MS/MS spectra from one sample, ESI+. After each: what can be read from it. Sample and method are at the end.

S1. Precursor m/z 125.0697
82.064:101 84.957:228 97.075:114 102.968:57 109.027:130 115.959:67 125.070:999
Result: Tentative composition C6H9N2O+. This scan alone may not settle the call. Elutes at 768 s.

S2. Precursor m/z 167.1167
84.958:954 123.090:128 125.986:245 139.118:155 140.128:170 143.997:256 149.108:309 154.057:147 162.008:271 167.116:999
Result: Tentative composition C9H15N2O+. This scan alone may not settle the call. Much of the strong signal is not assigned to this ion. Elutes at 770 s.

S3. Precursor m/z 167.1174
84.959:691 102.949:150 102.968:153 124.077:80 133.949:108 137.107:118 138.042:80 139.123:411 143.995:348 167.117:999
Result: Tentative composition C9H15N2O+. This scan alone may not settle the call. Elutes at 771 s.

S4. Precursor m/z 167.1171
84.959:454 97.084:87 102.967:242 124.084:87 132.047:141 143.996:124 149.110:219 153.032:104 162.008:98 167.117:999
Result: Tentative composition C9H15N2O+. This scan alone may not settle the call. Elutes at 771 s.

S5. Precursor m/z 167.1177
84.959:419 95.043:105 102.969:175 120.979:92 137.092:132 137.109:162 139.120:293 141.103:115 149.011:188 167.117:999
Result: Tentative composition C9H15N2O+. This scan alone may not settle the call. Elutes at 773 s.

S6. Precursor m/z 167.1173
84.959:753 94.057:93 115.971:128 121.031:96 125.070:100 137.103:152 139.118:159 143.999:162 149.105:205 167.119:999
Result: Tentative composition C9H15N2O+. This scan alone may not settle the call. Elutes at 775 s.

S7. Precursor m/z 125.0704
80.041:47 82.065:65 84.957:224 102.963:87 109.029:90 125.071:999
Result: Tentative composition C6H9N2O+. This scan alone may not settle the call. Elutes at 776 s.

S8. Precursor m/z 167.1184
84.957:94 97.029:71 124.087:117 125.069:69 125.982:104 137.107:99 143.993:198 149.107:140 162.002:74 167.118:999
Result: Tentative composition C9H15N2O+. This scan alone may not settle the call. Elutes at 777 s.

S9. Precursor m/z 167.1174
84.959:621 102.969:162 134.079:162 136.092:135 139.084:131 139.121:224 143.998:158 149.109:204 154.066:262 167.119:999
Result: Precursor loses CO to 139.121, C2H4 to 139.084. No formula scored well. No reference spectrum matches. Elutes at 778 s.

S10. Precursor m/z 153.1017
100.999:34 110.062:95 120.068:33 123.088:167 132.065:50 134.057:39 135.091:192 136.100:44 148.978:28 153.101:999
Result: Ion C8H13N2O+, likely [M+H]+ of C8H12N2O; structure open. Elutes at 779 s.

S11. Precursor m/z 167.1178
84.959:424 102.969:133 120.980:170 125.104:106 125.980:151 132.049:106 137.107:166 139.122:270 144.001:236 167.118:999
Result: Tentative composition C9H15N2O+. Elutes at 779 s.

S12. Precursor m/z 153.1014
82.067:36 110.085:46 111.064:47 112.076:40[C6H10NO+ loss of C2H3N] 123.091:171[C7H11N2+ loss of CH2O] 126.090:36[C7H12NO+ loss of HCN] 133.078:54 135.089:279[C8H11N2+ loss of H2O] 138.078:37 153.102:999[C8H13N2O+ precursor]
Result: Ion C8H13N2O+, likely [M+H]+ of C8H12N2O; structure open. (p = 0.89). Elutes at 780 s.
Structure candidates for C8H12N2O [M+H]+, most likely first: 0.30 2-(3,6-dimethylpyrazin-2-yl)ethanol, Cc1cnc(C)c(CCO)n1; 0.07 2-(5,6-dimethylpyrazin-2-yl)ethanol, Cc1ncc(CCO)nc1C; 0.06 Cc1cnc(CCO)c(C)n1 (in silico); 0.57 not listed

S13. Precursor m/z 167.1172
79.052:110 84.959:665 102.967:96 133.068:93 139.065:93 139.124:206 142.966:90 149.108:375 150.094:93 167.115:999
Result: Tentative composition C9H15N2O+. This scan alone may not settle the call. Elutes at 780 s.

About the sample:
Acquired on: maXis 4G
This injection: run type: blank
Data set: AMG Bloom Attack
